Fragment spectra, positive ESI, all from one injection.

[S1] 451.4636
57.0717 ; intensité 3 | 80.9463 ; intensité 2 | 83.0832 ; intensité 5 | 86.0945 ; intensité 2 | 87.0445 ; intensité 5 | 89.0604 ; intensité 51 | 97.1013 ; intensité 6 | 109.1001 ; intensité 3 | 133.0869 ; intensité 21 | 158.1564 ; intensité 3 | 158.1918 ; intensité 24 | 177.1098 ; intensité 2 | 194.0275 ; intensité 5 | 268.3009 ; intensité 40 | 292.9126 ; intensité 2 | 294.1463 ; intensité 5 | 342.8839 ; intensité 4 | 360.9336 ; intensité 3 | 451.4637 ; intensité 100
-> Tentative composition C29H59N2O+. This scan alone may not settle the call. RT = 1041 s

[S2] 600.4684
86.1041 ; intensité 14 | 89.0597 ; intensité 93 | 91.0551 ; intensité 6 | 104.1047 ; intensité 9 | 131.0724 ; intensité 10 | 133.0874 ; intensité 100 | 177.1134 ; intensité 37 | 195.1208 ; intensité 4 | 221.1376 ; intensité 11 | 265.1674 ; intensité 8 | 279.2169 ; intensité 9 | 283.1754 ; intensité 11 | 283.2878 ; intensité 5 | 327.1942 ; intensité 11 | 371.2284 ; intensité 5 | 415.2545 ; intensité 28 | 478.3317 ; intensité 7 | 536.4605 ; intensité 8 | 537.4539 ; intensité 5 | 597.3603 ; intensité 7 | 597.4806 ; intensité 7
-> Tentatively Polidocanol, CCCCCCCCCCCCOCCOCCOCCOCCOCCOCCOCCOCCOCCO or a related isomer (C30H62O10, [M+NH4]+). RT = 1039 s.
Ranked candidates for C30H62O10 [M+NH4]+: Polidocanol, CCCCCCCCCCCCOCCOCCOCCOCCOCCOCCOCCOCCOCCO (69%) | other (31%)
Peak assignments: m/z 415.2545 C18H39O10+ (loss of C12H27N) | m/z 371.2284 C16H35O9+ | m/z 283.1754 C12H27O7+ | m/z 279.2169 C14H31O5+ | m/z 221.1376 C10H21O5+ | m/z 177.1134 C8H17O4+ | m/z 91.0551 C7H7+ | m/z 89.0597 C4H9O2+

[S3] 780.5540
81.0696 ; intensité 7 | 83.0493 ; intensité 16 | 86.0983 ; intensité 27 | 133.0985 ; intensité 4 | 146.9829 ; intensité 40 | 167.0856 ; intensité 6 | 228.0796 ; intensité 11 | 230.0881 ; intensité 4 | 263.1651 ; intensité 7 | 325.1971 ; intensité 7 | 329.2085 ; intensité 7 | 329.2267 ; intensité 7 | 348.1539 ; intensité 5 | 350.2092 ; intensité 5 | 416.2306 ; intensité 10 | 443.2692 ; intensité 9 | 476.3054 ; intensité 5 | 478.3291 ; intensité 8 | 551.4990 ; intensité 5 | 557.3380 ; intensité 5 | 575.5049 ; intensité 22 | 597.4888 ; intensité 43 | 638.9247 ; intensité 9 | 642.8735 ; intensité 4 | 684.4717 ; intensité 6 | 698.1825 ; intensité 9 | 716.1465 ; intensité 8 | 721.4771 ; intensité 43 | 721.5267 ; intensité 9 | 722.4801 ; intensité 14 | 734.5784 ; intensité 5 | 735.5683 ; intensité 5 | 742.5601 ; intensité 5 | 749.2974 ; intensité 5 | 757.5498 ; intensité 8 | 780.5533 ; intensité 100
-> Ion C42H80NNaO8P+, likely [M+Na]+ of C42H80NO8P; structure open. RT = 1084 s.
Peak assignments: m/z 780.5533 precursor | m/z 721.4771 C39H71NaO8P+ (loss of C3H9N) | m/z 476.3054 C26H46NaO4P+• | m/z 329.2267 C25H29+ | m/z 325.1971 C25H25+ | m/z 263.1651 C16H23O3+ | m/z 167.0856 C13H11+ | m/z 146.9829 C2H5NaO4P+ | m/z 83.0493 C5H7O+ | m/z 81.0696 C6H9+

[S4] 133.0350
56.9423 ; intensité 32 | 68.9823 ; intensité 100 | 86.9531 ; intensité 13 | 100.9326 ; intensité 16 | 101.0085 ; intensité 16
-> Likely magnesium adduct ion: MgC3H9O4+. RT = 1086 s

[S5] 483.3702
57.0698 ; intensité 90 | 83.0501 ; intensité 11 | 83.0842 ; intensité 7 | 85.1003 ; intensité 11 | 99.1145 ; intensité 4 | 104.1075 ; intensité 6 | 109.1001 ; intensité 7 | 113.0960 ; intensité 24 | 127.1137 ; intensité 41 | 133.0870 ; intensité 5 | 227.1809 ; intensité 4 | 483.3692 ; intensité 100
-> Tentative composition C28H51O6+. May be an in-source fragment. RT = 1057 s.
Peak assignments: m/z 483.3692 precursor | m/z 227.1809 C17H23+ | m/z 113.0960 C7H13O+ | m/z 83.0501 C5H7O+ | m/z 57.0698 C4H9+

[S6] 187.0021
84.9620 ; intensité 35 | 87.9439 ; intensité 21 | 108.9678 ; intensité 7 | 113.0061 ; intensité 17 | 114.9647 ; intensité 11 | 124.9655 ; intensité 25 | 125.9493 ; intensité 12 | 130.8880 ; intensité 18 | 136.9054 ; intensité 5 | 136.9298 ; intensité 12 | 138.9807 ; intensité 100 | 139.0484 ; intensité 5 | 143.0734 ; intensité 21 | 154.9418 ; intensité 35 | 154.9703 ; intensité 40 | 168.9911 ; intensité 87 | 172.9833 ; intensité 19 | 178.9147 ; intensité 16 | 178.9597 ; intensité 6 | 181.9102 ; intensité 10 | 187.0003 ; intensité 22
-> Reads as inorganic or metal-containing ion. RT = 1094 s

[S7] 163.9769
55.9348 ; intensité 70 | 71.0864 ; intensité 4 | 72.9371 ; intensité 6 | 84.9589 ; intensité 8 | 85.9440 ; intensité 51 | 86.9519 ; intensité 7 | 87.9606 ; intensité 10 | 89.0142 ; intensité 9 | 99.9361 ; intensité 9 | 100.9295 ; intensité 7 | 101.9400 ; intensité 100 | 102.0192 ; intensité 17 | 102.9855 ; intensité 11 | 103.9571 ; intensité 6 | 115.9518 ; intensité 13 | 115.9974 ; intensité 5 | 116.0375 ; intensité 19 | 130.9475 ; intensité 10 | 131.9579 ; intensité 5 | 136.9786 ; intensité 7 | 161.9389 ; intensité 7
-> Reads as inorganic or metal-containing ion. RT = 1094 s

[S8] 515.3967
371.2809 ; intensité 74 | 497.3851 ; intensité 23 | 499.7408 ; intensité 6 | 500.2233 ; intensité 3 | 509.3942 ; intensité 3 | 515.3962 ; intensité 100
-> Tentative composition C29H55O7+. RT = 1073 s.
Ranked candidates for C29H54O7 [M+H]+: CCCCCCCC(=O)OCC(CO)(COC(=O)CCCCCCC)COC(=O)CCCCCCC (21%) | CCCCC(CC)C(=O)OCC(CO)(COC(=O)C(CC)CCCC)COC(=O)C(CC)CCCC (14%) | other (65%)
Peak assignments: m/z 515.3962 precursor | m/z 497.3851 C29H53O6+ (loss of H2O) | m/z 371.2809 C21H39O5+ (loss of C8H16O2)

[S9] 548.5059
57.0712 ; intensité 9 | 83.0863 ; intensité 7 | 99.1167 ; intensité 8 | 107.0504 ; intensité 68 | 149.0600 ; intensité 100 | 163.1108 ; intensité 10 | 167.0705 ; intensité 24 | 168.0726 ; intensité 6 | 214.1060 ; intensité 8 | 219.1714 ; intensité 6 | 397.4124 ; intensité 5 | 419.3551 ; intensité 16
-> Tentatively Irganox 1076, CCCCCCCCCCCCCCCCCCOC(=O)CCc1cc(C(C)(C)C)c(O)c(C(C)(C)C)c1 or a related isomer (C35H62O3, [M+NH4]+). Likely class: Fatty Acyls. This scan alone may not settle the call. RT = 1079 s.
Ranked candidates for C35H62O3 [M+NH4]+: Irganox 1076, CCCCCCCCCCCCCCCCCCOC(=O)CCc1cc(C(C)(C)C)c(O)c(C(C)(C)C)c1 (69%) | octadecyl 3-(2,3-ditert-butyl-4-hydroxyphenyl)propanoate, CCCCCCCCCCCCCCCCCCOC(=O)CCc1ccc(O)c(C(C)(C)C)c1C(C)(C)C (3%) | other (28%)
Peak assignments: m/z 419.3551 C27H47O3+ (loss of C8H19N) | m/z 167.0705 C9H11O3+ | m/z 149.0600 C9H9O2+ | m/z 99.1167 C7H15+ | m/z 83.0863 C6H11+

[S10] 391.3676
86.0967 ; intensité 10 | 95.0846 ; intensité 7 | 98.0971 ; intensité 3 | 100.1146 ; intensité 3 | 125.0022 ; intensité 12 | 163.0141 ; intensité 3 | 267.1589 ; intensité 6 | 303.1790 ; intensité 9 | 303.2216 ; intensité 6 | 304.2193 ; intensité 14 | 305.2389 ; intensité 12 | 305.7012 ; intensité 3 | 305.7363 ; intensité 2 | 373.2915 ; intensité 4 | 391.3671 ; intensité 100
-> Not annotated. RT = 1066 s

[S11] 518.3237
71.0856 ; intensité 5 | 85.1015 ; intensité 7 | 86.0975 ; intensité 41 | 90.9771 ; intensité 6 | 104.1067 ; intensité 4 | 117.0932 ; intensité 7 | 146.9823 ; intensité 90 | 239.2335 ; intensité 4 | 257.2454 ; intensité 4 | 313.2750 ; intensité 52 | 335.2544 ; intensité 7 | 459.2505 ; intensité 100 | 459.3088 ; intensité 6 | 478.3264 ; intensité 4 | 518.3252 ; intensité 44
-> Tentatively the lipid LPC 16:0 (C24H50NO7P, [M+Na]+). RT = 1042 s.
Peak assignments: m/z 518.3252 precursor | m/z 459.2505 C21H41NaO7P+ (loss of C3H9N) | m/z 335.2544 C19H36NaO3+ (loss of C5H14NO4P) | m/z 313.2750 C19H37O3+ | m/z 146.9823 C2H5NaO4P+ | m/z 104.1067 C5H14NO+ | m/z 86.0975 C5H12N+ | m/z 85.1015 C6H13+ | m/z 71.0856 C5H11+

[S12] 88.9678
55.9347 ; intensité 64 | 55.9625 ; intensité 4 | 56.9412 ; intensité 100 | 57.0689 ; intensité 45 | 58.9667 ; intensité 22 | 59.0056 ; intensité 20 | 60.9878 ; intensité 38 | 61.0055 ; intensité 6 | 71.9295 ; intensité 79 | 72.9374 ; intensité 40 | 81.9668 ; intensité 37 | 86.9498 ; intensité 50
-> Reads as inorganic or metal-containing ion. RT = 1088 s

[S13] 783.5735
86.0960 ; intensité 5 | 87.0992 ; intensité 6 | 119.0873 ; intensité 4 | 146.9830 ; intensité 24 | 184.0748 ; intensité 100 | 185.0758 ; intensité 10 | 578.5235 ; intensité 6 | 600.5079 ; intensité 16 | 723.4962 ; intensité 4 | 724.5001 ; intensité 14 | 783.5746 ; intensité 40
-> Losses from the precursor: C3H9N to 724.5001. RT = 1074 s

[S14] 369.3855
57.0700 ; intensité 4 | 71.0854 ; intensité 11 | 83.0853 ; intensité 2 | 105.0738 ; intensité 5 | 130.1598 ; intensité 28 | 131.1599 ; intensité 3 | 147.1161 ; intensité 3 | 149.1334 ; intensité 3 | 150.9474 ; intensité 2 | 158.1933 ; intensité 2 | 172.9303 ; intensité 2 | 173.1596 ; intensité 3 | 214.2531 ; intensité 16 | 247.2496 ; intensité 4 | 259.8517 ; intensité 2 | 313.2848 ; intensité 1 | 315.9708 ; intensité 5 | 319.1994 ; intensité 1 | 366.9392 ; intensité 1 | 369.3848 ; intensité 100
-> Tentative composition C23H49N2O+. This scan alone may not settle the call. RT = 1087 s.
Peak assignments: m/z 369.3848 precursor | m/z 214.2531 C14H32N+ (loss of C9H17NO) | m/z 149.1334 C11H17+ | m/z 147.1161 C11H15+ | m/z 130.1598 C8H20N+ | m/z 83.0853 C6H11+ | m/z 71.0854 C5H11+ | m/z 57.0700 C4H9+

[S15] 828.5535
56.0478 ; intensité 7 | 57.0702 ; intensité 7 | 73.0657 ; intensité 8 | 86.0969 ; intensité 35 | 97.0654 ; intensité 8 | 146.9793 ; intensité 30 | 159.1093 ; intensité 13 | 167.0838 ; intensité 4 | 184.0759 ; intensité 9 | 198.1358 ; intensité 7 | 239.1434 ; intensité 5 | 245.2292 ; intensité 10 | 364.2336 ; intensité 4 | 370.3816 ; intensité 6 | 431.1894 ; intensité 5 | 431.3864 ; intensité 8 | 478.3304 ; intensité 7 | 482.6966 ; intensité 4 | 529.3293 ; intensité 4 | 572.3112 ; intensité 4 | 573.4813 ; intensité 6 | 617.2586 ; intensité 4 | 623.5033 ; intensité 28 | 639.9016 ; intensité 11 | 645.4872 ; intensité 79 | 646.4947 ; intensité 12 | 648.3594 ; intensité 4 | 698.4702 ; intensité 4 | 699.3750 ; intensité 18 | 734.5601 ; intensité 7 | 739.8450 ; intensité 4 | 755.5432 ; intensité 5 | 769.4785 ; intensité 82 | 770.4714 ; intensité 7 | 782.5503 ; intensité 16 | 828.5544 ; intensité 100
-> Ion C46H80NNaO8P+, likely [M+Na]+ of C46H80NO8P; structure open. RT = 1068 s.
Peak assignments: m/z 828.5544 precursor | m/z 782.5503 C45H78NNaO6P+ (loss of CH2O2) | m/z 770.4714 C42H70NNaO8P+ (loss of C4H10) | m/z 769.4785 C43H71NaO8P+ (loss of C3H9N) | m/z 572.3112 C30H48NNaO6P+ | m/z 431.3864 C27H52NaO2+ | m/z 239.1434 C17H19O+ | m/z 184.0759 C12H10NO+ | m/z 97.0654 C6H9O+ | m/z 86.0969 C5H12N+ | m/z 73.0657 C4H9O+ | m/z 57.0702 C4H9+

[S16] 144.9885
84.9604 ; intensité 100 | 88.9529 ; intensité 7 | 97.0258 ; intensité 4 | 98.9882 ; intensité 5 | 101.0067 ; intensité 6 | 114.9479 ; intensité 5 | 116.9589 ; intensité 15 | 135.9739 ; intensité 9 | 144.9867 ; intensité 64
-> Reads as inorganic or metal-containing ion. RT = 1087 s

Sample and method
Species: Mus musculus
Acquired on: 6545 Q-TOF LC/MS
Run details: extract: chloroform-methanol-water (1:3:1); treatment: IL-4 engineered extracellular vesicles; latitude and longitude as deposited: 40.00 N, 83.02 W; health: ARDS (acute respiratory distress syndrome); material: bronchoalveolar lavage fluid
Project: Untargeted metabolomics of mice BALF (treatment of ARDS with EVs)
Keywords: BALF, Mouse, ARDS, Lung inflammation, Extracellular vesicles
